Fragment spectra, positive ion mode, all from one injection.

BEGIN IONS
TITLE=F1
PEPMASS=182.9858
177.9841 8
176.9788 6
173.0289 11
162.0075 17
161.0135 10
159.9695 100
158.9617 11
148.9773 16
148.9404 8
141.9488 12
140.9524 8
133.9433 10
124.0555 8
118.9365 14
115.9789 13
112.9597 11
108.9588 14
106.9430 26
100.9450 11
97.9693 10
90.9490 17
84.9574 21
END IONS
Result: Likely inorganic or metal-containing ion. This scan alone may not settle the call. Observed at 766 s.

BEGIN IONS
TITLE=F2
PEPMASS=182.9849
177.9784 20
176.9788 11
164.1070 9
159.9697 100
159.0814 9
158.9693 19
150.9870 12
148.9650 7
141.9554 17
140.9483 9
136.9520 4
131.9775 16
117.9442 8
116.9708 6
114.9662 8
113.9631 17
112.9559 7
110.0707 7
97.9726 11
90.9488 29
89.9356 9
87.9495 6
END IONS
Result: Likely inorganic or metal-containing ion. Observed at 731 s.

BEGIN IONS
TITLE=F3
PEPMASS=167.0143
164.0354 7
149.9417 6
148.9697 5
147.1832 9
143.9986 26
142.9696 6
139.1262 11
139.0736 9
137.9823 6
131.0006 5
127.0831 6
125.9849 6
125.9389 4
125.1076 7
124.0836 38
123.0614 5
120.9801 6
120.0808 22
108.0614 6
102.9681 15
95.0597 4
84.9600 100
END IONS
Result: Probably not a sample metabolite as such: calcium adduct ion, CaC5H7N2O2+. Observed at 752 s.

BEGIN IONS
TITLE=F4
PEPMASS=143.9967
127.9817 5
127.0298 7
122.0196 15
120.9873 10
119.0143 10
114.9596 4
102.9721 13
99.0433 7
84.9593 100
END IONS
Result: Likely inorganic or metal-containing ion. Observed at 750 s.

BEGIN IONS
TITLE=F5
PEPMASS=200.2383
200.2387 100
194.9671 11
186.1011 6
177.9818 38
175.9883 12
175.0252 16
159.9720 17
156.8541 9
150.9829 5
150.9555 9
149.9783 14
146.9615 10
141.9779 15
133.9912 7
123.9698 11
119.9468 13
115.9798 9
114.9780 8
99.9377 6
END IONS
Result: Best ion formula, uncertain: C13H30N+. This scan alone may not settle the call. Some main peaks are unassigned, so the spectrum may be mixed. Observed at 739 s.

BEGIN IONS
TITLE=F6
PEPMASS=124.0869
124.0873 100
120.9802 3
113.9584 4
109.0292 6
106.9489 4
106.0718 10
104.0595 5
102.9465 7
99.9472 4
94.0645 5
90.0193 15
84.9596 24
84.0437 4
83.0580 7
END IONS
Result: Best ion formula, uncertain: C6H10N3+. This scan alone may not settle the call. Observed at 758 s.

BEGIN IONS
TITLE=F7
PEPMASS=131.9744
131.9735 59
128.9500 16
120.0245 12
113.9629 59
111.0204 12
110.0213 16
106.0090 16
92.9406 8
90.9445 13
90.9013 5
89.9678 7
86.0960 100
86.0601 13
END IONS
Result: Probably not a sample metabolite as such: iron adduct ion, FeC2H6NO2+. Observed at 737 s.

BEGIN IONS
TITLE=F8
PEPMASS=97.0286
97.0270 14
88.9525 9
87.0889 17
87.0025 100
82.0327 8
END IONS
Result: Composition C5H5O2+; not identified further. This scan alone may not settle the call. Observed at 755 s.

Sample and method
Organism: Escherichia coli
MS platform: maXis 4G
Study design: Bacterial isolates cultured from American Gut bloom samples on a plate were analysed by direct injection of untreated culture supernatant. The design is a survey of isolates with solvent and plate blanks, without a treatment comparison.
Preparation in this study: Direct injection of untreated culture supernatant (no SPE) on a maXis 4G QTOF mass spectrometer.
Method: direct injection, maXis 4G
Material: culture supernatant
Extract: untreated, no SPE
Setting: American Gut bloom isolates
Study: AMG Bloom Attack untreated supernatant
